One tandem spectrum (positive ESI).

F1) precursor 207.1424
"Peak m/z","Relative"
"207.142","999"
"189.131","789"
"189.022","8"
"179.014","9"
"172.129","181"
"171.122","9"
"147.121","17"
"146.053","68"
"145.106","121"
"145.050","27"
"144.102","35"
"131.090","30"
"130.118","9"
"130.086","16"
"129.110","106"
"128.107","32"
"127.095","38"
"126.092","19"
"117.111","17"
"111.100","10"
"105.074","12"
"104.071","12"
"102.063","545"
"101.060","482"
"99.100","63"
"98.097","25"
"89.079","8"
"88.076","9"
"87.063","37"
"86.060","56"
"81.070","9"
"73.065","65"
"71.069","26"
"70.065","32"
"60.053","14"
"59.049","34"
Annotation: Composition C9H20NO4+; not identified further. What was isolated is the M+1 isotope of that ion. tR 1.8 min.

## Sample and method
Species named by the depositors: Cyanobacteria
Acquired on: Q Exactive
Preparation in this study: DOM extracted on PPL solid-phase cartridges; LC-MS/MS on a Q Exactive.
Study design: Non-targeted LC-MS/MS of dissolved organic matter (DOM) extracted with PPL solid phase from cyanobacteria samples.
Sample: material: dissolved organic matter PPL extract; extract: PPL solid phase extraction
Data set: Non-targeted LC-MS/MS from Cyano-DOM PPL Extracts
